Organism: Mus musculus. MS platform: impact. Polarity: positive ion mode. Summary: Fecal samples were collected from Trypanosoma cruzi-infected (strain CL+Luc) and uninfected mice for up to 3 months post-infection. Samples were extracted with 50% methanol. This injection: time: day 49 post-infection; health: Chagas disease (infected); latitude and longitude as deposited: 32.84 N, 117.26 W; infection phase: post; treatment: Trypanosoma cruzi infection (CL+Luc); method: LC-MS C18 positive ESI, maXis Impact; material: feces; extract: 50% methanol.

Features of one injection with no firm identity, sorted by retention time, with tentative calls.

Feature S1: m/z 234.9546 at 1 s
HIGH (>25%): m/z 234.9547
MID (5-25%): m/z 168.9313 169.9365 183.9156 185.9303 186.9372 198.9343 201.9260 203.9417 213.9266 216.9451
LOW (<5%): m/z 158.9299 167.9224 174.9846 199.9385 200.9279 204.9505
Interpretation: Reads as inorganic or metal-containing ion. (p = 0.80)

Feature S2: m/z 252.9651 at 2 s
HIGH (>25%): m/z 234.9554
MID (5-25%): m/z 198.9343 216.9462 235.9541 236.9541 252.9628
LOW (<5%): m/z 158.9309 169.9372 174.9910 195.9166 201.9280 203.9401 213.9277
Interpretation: Reads as inorganic or metal-containing ion. (p = 0.80)

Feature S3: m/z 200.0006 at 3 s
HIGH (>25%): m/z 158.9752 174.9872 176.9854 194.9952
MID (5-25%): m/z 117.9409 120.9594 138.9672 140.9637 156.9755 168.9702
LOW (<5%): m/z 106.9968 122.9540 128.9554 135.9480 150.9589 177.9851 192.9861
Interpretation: Reads as inorganic or metal-containing ion. (p = 0.80)

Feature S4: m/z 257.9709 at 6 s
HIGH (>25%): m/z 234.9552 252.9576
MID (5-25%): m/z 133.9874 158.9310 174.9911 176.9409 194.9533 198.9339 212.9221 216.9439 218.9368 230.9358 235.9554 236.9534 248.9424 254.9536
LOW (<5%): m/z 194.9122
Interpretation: Reads as inorganic or metal-containing ion. (p = 0.80)

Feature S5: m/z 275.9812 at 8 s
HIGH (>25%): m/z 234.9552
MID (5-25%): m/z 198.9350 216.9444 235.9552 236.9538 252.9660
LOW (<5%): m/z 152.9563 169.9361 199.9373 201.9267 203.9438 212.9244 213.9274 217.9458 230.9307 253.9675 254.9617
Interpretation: Reads as inorganic or metal-containing ion. (p = 0.80)

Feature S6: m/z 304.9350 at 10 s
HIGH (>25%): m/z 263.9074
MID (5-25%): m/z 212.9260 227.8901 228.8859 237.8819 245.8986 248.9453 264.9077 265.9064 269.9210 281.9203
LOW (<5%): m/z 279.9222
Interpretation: Reads as inorganic or metal-containing ion. (p = 0.80)

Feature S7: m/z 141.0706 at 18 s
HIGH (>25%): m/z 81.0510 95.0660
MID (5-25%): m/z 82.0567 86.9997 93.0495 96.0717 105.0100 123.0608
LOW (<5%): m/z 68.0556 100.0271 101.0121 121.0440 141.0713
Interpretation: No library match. Formula: undetermined. Precursor loses H2O to 123.0608, CH2O2 to 95.0660.

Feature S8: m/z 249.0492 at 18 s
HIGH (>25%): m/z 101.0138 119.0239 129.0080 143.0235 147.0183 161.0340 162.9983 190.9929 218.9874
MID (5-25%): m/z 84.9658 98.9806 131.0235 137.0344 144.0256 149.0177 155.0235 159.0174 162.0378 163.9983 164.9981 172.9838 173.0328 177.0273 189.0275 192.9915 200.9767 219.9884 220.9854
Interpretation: Reads as calcium adduct ion (CaC11H14N2Cl+). (p = 0.58)

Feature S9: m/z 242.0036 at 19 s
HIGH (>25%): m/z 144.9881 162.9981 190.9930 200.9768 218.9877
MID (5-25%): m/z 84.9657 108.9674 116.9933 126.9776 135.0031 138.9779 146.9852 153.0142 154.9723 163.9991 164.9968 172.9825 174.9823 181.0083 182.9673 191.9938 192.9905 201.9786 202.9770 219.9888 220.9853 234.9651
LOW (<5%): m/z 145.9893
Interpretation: Reads as inorganic or metal-containing ion. (p = 0.80)

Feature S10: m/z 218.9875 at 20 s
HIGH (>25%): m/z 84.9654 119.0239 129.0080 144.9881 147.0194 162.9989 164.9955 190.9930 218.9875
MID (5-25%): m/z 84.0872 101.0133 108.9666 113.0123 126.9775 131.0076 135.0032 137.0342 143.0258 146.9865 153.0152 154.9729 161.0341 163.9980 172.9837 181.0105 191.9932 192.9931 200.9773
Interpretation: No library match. Formula: undetermined. Precursor loses H2O to 200.9773, CO to 190.9930, C2H2O3 to 144.9881.

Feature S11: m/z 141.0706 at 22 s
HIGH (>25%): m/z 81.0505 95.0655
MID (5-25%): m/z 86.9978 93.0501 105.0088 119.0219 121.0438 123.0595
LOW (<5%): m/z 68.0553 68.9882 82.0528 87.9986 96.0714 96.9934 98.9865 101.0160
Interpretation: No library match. Formula: undetermined. Precursor loses H2O to 123.0595, CH2O2 to 95.0655.

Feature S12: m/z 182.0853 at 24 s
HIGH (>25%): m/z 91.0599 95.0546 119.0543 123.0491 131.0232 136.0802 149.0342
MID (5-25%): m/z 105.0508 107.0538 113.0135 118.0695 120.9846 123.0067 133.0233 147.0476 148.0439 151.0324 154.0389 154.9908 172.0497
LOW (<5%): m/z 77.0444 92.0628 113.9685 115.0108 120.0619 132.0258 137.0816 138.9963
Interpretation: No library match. Formula: undetermined. Precursor loses CH2O2 to 136.0802, C2H5NO2 to 107.0538.

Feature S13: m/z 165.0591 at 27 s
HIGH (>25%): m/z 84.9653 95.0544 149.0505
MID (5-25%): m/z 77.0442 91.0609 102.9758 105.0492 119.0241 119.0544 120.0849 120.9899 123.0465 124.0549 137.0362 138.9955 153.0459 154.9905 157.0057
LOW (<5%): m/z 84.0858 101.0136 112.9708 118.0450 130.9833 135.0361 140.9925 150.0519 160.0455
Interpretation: Reads as inorganic or metal-containing ion. A better scan would help confirm this. (p = 0.74)

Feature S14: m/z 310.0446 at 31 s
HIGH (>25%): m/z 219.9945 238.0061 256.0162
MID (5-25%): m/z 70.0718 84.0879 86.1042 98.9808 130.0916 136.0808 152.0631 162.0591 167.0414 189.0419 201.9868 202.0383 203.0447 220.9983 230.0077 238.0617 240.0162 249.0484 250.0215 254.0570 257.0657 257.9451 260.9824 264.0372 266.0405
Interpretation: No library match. Formula: undetermined. Precursor loses CH2O2 to 264.0372, C2H4O2 to 250.0215.

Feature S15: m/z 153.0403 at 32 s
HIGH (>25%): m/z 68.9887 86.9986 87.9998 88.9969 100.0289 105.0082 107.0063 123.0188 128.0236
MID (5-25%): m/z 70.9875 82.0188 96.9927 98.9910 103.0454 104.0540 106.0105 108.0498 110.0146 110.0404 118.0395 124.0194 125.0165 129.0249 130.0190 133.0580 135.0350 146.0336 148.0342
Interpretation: Tentative composition C5H5N4O2+. Possibly formed in the source. Much of the strong signal is not assigned to this ion.
